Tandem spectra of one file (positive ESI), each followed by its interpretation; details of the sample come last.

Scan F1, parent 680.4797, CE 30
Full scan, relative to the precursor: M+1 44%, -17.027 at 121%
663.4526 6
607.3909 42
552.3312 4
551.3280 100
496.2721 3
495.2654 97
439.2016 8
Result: Fragments: 607.3909 C38H56O4P+, 551.3280 C34H48O4P+, 495.2654 C30H40O4P+. Tentatively Tris(2,4-di-tert-butylphenyl)phosphate, CC(C)(C)c1ccc(OP(=O)(Oc2ccc(C(C)(C)C)cc2C(C)(C)C)Oc2ccc(C(C)(C)C)cc2C(C)(C)C)c(C(C)(C)C)c1 (C42H63O4P, [M+NH4]+). tR 7.1 min.
Structure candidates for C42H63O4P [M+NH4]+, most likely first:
- Tris(2,4-di-tert-butylphenyl)phosphate, CC(C)(C)c1ccc(OP(=O)(Oc2ccc(C(C)(C)C)cc2C(C)(C)C)Oc2ccc(C(C)(C)C)cc2C(C)(C)C)c(C(C)(C)C)c1: 0.63
- none of these: 0.37

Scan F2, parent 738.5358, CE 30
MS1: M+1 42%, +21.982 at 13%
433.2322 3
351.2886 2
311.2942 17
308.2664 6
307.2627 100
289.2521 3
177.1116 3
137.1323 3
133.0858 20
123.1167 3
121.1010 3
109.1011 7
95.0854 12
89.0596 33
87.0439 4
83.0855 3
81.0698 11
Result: Main product ions: 307.2627 C20H35O2+, 89.0596 C4H9O2+. Tentatively CCCCCC=CCC=CCCCCCCCC(=O)OCCOCCOCCOCCOCCOCCOCCOCCOCCOCCO or a related isomer (C38H72O12, [M+NH4]+). Class: Fatty Acyls. tR 7.1 min.
Structure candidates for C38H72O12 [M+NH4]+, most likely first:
- CCCCCC=CCC=CCCCCCCCC(=O)OCCOCCOCCOCCOCCOCCOCCOCCOCCOCCO: 0.70
- none of these: 0.30

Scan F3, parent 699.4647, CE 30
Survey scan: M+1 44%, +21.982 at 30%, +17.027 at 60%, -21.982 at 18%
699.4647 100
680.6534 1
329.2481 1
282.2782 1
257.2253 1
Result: Composition C36H68NaO11+; not identified further. This ion alone may not settle the call. tR 7.1 min.

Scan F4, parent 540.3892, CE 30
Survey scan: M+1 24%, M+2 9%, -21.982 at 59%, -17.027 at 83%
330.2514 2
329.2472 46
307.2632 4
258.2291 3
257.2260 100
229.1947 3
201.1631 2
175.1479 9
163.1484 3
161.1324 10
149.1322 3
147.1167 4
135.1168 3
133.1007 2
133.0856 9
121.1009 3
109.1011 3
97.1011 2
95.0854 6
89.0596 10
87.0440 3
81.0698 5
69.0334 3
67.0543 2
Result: Fragment formulas: 257.2260 C19H29+, 175.1479 C13H19+, 161.1324 C12H17+, 95.0854 C7H11+, 81.0698 C6H9+. Tentatively CC(C)C1=CC2=CCC3C(C)(C(=O)OCCOCCOCCOCCOCCO)CCCC3(C)C2CC1 (C30H50O7, [M+NH4]+). Class: Prenol lipids. tR 7.1 min.
Structure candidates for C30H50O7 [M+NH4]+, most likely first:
- CC(C)C1=CC2=CCC3C(C)(C(=O)OCCOCCOCCOCCOCCO)CCCC3(C)C2CC1: 0.70
- none of these: 0.30

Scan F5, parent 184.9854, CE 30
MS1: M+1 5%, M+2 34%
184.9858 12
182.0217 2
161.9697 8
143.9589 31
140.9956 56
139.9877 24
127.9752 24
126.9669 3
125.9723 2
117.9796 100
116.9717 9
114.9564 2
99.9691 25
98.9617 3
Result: Likely inorganic or metal-containing ion. tR 7.1 min.

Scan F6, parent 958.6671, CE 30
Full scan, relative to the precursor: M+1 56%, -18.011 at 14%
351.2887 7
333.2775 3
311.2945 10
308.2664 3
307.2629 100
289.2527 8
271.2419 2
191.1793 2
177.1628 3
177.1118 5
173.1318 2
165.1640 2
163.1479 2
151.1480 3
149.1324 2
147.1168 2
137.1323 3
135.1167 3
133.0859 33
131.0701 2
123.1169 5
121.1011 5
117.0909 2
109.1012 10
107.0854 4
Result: Small ions: 133.0859 C6H13O3+, 123.1169 C9H15+, 109.1012 C8H13+. Often a marker: 133.0859 (polyethylene glycol unit); isomers are possible. Formula: undetermined. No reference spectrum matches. tR 7.1 min.

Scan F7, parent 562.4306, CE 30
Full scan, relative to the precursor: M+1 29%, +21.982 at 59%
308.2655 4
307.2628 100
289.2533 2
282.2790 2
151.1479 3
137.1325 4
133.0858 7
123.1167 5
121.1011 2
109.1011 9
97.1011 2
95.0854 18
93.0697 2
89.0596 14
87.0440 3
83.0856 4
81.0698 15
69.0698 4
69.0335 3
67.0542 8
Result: Tentatively CCCCCC=CCC=CCCCCCCCC(=O)OCCOCCOCCOCCOCCOCCO or a related isomer (C30H56O8, [M+NH4]+). tR 7.1 min.
Structure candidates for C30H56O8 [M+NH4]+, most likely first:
- CCCCCC=CCC=CCCCCCCCC(=O)OCCOCCOCCOCCOCCOCCO: 0.63
- none of these: 0.37

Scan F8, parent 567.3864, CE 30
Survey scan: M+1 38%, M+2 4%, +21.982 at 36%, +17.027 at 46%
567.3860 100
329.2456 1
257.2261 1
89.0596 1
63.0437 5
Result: Tentatively CCCCCC=CCC=CCCCCCCCC(=O)OCCOCCOCCOCCOCCOCCO or a related isomer (C30H56O8, [M+Na]+). Class: Fatty Acyls. This ion alone may not settle the call. tR 7.1 min.

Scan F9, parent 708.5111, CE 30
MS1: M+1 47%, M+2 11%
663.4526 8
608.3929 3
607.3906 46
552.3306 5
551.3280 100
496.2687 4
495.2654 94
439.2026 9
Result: Candidate ion formulas, none certain: C44H71NO4P+, score 0.33. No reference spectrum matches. tR 7.1 min.

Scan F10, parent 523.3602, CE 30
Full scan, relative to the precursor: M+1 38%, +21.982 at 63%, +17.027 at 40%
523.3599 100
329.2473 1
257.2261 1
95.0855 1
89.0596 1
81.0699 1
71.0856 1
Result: Ion C28H52NaO7+, likely [M+Na]+ of C28H52O7; structure open. Class: Fatty Acyls. This ion alone may not settle the call. tR 7.1 min.

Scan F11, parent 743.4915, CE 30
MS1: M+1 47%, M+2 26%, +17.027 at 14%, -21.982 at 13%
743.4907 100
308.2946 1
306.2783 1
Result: Composition C38H72NaO12+; not identified further. This ion alone may not settle the call. tR 7.1 min.

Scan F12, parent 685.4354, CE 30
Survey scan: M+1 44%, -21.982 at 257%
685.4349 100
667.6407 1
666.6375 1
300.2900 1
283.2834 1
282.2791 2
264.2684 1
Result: Composition C42H63NaO4P+; not identified further. This ion alone may not settle the call. tR 7.1 min.

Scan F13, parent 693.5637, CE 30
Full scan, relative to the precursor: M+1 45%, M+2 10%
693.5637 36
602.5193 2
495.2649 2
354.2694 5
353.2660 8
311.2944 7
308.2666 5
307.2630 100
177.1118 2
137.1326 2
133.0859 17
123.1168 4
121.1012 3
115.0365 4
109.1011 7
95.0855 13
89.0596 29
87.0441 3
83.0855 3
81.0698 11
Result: Fragment formulas: 307.2630 C20H35O2+, 95.0855 C7H11+, 81.0698 C6H9+. Ion formula probably C40H78NaO7+. tR 7.1 min.

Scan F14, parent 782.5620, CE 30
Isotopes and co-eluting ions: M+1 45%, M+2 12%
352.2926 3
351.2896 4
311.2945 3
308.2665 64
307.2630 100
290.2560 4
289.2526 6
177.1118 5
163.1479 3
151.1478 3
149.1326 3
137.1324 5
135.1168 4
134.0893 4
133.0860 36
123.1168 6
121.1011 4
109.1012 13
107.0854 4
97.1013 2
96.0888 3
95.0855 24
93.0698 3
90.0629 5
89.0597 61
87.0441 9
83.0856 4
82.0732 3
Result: Ion C40H80NO13+, likely [M+NH4]+ of C40H76O13; structure open. This scan alone may not settle the call. tR 7.1 min.
Structure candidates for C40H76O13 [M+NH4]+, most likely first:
- CCCCCC=CCC=CCCCCCCCC(=O)OCCOCCOCCOCCOCCOCCOCCOCCOCCOCCOCCO (in silico): 0.14
- none of these: 0.86

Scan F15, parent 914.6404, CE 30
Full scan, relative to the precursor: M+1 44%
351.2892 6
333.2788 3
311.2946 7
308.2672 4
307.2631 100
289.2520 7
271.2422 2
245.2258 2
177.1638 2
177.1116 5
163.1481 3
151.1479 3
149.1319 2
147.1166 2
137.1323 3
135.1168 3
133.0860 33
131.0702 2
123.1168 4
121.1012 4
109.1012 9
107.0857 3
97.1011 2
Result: Small ions: 133.0860 C6H13O3+, 109.1012 C8H13+. Often a marker: 133.0860 (polyethylene glycol unit); isomers are possible. Formula: undetermined. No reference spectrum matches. tR 7.1 min.

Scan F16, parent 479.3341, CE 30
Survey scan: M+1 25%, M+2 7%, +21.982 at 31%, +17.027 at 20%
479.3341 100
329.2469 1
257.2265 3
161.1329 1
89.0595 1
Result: Ion C26H48NaO6+, likely [M+Na]+ of C26H48O6; structure open. Class: Fatty Acyls. This ion alone may not settle the call. tR 7.1 min.

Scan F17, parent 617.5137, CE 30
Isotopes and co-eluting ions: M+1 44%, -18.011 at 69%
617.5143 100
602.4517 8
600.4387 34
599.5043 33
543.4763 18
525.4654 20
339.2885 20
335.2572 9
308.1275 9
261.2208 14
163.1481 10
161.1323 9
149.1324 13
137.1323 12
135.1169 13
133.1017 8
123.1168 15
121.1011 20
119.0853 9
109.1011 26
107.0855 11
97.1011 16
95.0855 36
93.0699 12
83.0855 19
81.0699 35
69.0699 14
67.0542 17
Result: Losses from the precursor: H2O to 599.5043. Assigned ions: 599.5043 C39H67O4+, 109.1011 C8H13+, 95.0855 C7H11+, 81.0699 C6H9+. Ion formula probably C39H69O5+. tR 7.1 min.

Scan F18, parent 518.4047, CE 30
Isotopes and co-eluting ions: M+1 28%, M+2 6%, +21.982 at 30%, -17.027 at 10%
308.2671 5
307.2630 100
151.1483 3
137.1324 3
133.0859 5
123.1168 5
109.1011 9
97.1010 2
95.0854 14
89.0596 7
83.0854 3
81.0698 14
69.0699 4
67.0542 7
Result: Fragment formulas: 109.1011 C8H13+, 95.0854 C7H11+, 81.0698 C6H9+. Ion C28H56NO7+, likely [M+NH4]+ of C28H52O7; structure open. Much of the strong signal is not assigned to this ion. tR 7.1 min.

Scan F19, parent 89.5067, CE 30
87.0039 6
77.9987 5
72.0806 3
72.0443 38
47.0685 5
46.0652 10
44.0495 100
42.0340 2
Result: Formula: undetermined. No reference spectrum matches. tR 7.1 min.

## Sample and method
Source: Lacticaseibacillus casei
Acquired on: Thermo Orbitrap Exploris 120
Medium: MRS
Treatment: hydrogen peroxide oxidative stress
Material: bacterial cells
Dose: 1.5 mM
Time: 2 hours
Genotype: evolved strain
Method: positive ion mode, reversed phase
Dataset: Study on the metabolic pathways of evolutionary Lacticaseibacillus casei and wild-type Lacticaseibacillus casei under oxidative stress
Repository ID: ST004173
